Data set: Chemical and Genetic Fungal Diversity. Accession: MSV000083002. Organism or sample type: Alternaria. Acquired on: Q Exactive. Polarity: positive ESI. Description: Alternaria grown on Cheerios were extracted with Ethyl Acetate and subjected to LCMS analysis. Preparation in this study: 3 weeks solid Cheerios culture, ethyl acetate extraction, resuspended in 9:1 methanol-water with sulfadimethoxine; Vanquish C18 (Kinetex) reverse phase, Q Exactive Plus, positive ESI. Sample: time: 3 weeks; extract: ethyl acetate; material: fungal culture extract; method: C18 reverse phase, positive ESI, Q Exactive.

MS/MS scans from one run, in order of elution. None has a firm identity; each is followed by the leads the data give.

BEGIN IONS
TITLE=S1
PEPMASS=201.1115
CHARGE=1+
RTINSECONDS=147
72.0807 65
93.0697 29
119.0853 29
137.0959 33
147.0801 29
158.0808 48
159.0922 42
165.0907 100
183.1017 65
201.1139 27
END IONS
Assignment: Ion formula probably C10H17O4+.
Assigned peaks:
  93.0697: C7H9+
  119.0853: C9H11+
  137.0959: C9H13O+
  147.0801: C10H11O+
  165.0907: C10H13O2+
  183.1017: C10H15O3+
  201.1139: C10H17O4+ (precursor)

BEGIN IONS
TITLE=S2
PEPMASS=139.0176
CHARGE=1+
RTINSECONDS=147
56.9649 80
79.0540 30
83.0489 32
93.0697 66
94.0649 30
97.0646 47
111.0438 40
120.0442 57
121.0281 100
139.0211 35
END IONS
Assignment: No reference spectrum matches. No formula scored well.

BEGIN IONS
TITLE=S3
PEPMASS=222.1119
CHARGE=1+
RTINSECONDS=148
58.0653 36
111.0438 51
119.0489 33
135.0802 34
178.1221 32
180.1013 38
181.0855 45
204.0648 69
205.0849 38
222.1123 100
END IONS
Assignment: The ion is C12H16NO3+.
Assigned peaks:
  58.0653: C3H8N+
  111.0438: C6H7O2+
  119.0489: C8H7O+
  135.0802: C9H11O+
  178.1221: C11H16NO+
  180.1013: C10H14NO2+
  181.0855: C10H13O3+
  205.0849: C12H13O3+
  222.1123: C12H16NO3+ (precursor)

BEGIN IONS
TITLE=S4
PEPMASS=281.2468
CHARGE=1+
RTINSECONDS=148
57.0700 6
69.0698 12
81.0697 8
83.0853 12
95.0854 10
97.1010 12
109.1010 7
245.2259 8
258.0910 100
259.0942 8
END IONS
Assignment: The ion is C18H33O2+. Much of the strong signal is not assigned to this ion.

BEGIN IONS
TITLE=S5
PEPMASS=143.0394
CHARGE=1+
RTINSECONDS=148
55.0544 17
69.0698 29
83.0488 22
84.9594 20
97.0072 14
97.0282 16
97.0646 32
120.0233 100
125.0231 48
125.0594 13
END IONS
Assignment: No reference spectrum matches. No formula scored well. Low-mass fragments fit 97.0646 C6H9O+, 83.0488 C5H7O+, 69.0698 C5H9+.

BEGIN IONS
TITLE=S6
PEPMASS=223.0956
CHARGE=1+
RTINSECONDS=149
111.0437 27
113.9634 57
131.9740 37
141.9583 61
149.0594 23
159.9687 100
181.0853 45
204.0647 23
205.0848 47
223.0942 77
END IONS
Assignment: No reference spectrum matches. No formula scored well. Precursor loses H2O to 205.0848, C2H2O to 181.0853. Low-mass fragments fit 111.0437 C6H7O2+.

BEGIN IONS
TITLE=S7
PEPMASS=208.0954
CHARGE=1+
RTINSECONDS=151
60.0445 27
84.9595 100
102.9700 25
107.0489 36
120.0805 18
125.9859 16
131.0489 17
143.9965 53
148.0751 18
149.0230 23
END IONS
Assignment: Ion formula probably C11H14NO3+. Much of the strong signal is not assigned to this ion.

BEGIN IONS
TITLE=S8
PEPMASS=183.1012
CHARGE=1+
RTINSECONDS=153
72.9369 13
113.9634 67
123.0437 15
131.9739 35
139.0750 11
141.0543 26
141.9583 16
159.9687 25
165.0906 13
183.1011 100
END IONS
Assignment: Ion C10H15O3+, likely [M+H]+ of C10H14O3; structure open.

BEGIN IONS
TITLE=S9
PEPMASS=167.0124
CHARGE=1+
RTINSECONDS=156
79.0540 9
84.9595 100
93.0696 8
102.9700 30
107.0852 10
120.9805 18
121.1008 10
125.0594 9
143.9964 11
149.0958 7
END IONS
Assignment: Likely inorganic or metal-containing ion.

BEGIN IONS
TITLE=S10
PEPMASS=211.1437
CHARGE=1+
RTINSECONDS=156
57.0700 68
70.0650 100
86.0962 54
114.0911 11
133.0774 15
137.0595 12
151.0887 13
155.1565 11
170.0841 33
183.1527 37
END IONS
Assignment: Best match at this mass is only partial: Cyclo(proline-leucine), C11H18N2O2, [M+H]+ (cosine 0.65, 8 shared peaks). Tentative formulas, best first: C11H19N2O2+ (50% of fragment height). Low-mass fragments fit 137.0595 C8H9O2+, 114.0911 C6H12NO+, 86.0962 C5H12N+, 70.0650 C4H8N+, 57.0700 C4H9+. Often a marker: 86.0962 (leucine or isoleucine immonium), 70.0650 (proline immonium); isomers are possible.

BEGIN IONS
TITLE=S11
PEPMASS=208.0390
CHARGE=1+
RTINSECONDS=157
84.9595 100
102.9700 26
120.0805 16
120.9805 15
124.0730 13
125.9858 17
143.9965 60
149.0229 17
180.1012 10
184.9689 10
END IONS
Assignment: Probably not a sample metabolite as such: calcium adduct ion, CaC7H10N3O2+. This scan alone may not settle the call.

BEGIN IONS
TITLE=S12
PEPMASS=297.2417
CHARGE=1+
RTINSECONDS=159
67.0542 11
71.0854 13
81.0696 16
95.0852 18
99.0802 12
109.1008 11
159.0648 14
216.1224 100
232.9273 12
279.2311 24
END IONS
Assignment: The ion is C18H33O3+. Much of the strong signal is not assigned to this ion.

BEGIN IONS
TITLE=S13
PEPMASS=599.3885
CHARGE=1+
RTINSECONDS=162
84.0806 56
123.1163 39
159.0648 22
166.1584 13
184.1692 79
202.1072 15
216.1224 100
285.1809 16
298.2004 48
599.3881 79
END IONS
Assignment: Ion formula probably C31H55N2O9+.
Assigned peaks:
  84.0806: C5H10N+
  123.1163: C9H15+
  159.0648: C7H11O4+
  166.1584: C11H20N+
  184.1692: C11H22NO+
  202.1072: C9H16NO4+
  216.1224: C10H18NO4+
  285.1809: C14H25N2O4+
  298.2004: C16H28NO4+
  599.3881: C31H55N2O9+ (precursor)

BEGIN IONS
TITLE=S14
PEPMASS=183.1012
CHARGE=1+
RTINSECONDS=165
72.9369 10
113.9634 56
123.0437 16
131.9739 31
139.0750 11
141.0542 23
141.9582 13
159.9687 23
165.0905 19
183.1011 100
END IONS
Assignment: Ion C10H15O3+, likely [M+H]+ of C10H14O3; structure open.

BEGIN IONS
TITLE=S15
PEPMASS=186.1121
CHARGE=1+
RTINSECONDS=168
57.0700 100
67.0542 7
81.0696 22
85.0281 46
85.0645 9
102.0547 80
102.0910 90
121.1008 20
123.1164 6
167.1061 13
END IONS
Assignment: Ion C9H16NO3+, likely [M+H]+ of C9H15NO3; structure open.
Candidates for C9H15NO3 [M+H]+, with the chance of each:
  CC(=O)CC(=O)NC(=O)CC(C)C (in silico) (0.07)
  2-methyl-N-(3-oxobutanoyl)butanamide, CCC(C)C(=O)NC(=O)CC(C)=O (0.06)
  N-(3-oxobutanoyl)pentanamide, CCCCC(=O)NC(=O)CC(C)=O (0.04)
  other (0.83)
Assigned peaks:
  57.0700: C4H9+
  67.0542: C5H7+
  81.0696: C6H9+
  85.0281: C4H5O2+
  85.0645: C5H9O+
  102.0547: C4H8NO2+
  102.0910: C5H12NO+

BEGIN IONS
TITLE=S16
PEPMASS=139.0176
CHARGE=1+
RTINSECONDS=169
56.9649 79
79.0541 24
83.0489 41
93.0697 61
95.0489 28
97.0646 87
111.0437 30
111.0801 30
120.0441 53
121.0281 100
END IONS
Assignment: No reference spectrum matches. No formula scored well.

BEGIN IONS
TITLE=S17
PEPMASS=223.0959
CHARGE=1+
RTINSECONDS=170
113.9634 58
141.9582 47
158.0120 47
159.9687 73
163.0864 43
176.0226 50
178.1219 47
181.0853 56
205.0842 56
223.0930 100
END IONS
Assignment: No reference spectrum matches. No formula scored well. Precursor loses C2H2O to 181.0853.

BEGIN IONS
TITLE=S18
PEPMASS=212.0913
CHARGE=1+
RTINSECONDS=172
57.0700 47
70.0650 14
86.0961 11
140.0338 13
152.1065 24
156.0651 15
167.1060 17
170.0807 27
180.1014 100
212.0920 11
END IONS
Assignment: The ion is C10H14NO4+. This scan alone may not settle the call.
Assigned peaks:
  57.0700: C4H9+
  70.0650: C4H8N+
  140.0338: C6H6NO3+
  156.0651: C7H10NO3+
  170.0807: C8H12NO3+
  212.0920: C10H14NO4+ (precursor)

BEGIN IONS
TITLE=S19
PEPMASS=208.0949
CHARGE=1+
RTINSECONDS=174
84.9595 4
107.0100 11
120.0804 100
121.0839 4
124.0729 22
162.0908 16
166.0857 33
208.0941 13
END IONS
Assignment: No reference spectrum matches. No formula scored well. Precursor loses C2H2O to 166.0857, CH2O2 to 162.0908. Low-mass fragments fit 120.0804 C8H10N+. Often a marker: 120.0804 (phenylalanine immonium); isomers are possible.

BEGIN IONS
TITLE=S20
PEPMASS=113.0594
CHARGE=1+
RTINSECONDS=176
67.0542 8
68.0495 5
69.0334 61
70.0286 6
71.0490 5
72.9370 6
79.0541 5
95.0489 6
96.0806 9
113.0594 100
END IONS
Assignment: Tentatively (Hydroxyethyl)methacrylate, C=C(C)C(=O)OCCO (C6H10O3, [M+H-H2O]+).
Candidates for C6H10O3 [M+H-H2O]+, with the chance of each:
  (Hydroxyethyl)methacrylate, C=C(C)C(=O)OCCO (0.66)
  other (0.34)
Assigned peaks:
  67.0542: C5H7+
  69.0334: C4H5O+
  71.0490: C4H7O+
  95.0489: C6H7O+
  113.0594: C6H9O2+ (precursor)

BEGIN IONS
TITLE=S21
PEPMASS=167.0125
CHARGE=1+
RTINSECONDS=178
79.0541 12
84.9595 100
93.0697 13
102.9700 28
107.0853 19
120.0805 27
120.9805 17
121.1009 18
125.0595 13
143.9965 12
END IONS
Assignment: Probably not a sample metabolite as such: calcium adduct ion, CaC5H7N2O2+.

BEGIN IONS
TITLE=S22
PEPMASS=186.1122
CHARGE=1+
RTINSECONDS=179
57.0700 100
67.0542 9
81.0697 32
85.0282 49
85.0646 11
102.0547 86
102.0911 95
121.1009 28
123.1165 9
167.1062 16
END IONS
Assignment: Ion C9H16NO3+, likely [M+H]+ of C9H15NO3; structure open.
Candidates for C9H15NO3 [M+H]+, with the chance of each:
  CC(=O)CC(=O)NC(=O)CC(C)C (in silico) (0.07)
  2-methyl-N-(3-oxobutanoyl)butanamide, CCC(C)C(=O)NC(=O)CC(C)=O (0.06)
  N-(3-oxobutanoyl)pentanamide, CCCCC(=O)NC(=O)CC(C)=O (0.04)
  other (0.83)
Assigned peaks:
  57.0700: C4H9+
  67.0542: C5H7+
  81.0697: C6H9+
  85.0282: C4H5O2+
  85.0646: C5H9O+
  102.0547: C4H8NO2+
  102.0911: C5H12NO+

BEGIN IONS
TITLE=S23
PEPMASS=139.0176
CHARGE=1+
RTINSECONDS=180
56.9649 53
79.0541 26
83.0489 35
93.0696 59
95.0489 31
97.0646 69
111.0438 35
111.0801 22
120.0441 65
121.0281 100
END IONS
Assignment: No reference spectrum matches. No formula scored well.

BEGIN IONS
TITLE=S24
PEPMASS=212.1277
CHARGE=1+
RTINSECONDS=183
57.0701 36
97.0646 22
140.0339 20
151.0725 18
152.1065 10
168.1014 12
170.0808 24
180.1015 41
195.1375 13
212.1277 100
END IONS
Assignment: Ion C11H18NO3+, likely [M+H]+ of C11H17NO3; structure open.
Assigned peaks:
  57.0701: C4H9+
  97.0646: C6H9O+
  140.0339: C6H6NO3+
  152.1065: C9H14NO+
  168.1014: C9H14NO2+
  170.0808: C8H12NO3+
  180.1015: C10H14NO2+
  212.1277: C11H18NO3+ (precursor)

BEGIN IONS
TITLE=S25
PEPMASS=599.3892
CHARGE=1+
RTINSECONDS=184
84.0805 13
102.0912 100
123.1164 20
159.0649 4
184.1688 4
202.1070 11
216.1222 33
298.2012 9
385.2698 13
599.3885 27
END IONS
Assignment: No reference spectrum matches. Tentative formulas, best first: C31H55N2O9+ (90% of fragment height). Low-mass fragments fit 123.1164 C9H15+, 102.0912 C5H12NO+, 84.0805 C5H10N+.

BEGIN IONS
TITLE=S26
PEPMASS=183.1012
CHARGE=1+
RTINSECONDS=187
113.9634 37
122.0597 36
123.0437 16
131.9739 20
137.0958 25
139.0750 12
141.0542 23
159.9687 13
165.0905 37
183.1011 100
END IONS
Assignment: The ion is C10H15O3+.
Candidates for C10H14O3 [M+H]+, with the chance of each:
  Ramulosin, CC1CC2CCCC(O)=C2C(=O)O1 (0.14)
  3-hydroxy-4-prop-2-enyl-2-propyl-2H-furan-5-one, C=CCC1=C(O)C(CCC)OC1=O (0.09)
  2-oxo-1-propylbicyclo[3.1.0]hexane-6-carboxylic acid, CCCC12C(=O)CCC1C2C(=O)O (0.04)
  other (0.73)
Assigned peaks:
  123.0437: C7H7O2+
  137.0958: C9H13O+
  139.0750: C8H11O2+
  141.0542: C7H9O3+
  165.0905: C10H13O2+
  183.1011: C10H15O3+ (precursor)

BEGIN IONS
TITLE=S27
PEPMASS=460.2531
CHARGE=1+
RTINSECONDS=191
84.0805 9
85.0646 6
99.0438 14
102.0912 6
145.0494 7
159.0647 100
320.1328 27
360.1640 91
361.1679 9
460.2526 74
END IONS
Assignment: Ion C22H38NO9+, likely [M+H]+ of C22H37NO9; structure open.
Candidates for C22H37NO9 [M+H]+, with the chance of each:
  COC(=O)CCC(=O)OCCOC(=O)CCC(=O)OCCN1C(C)(C)CC(O)CC1(C)C (in silico) (0.18)
  other (0.82)
Assigned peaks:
  84.0805: C5H10N+
  85.0646: C5H9O+
  99.0438: C5H7O2+
  102.0912: C5H12NO+
  145.0494: C6H9O4+
  159.0647: C7H11O4+
  320.1328: C13H22NO8+
  360.1640: C16H26NO8+
  460.2526: C22H38NO9+ (precursor)

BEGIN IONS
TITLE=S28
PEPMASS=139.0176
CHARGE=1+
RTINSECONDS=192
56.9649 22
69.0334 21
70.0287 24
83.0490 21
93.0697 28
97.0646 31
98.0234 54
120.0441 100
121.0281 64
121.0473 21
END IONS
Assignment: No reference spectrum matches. No formula scored well.

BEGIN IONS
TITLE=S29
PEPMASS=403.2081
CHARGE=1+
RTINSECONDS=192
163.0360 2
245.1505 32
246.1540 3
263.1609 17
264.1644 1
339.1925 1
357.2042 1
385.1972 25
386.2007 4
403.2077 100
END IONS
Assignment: Ion C21H32NaO6+, likely [M+Na]+ of C21H32O6; structure open.
Assigned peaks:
  163.0360: C7H8NaO3+
  245.1505: C14H22NaO2+
  263.1609: C14H24NaO3+
  385.1972: C21H30NaO5+
  403.2077: C21H32NaO6+ (precursor)

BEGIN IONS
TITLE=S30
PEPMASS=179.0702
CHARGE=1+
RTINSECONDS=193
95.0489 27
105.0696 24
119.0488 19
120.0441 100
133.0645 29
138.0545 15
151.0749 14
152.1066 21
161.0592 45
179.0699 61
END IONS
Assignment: Ion C10H11O3+, likely [M+H]+ of C10H10O3; structure open.
Assigned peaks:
  95.0489: C6H7O+
  105.0696: C8H9+
  119.0488: C8H7O+
  133.0645: C9H9O+
  151.0749: C9H11O2+
  161.0592: C10H9O2+
  179.0699: C10H11O3+ (precursor)
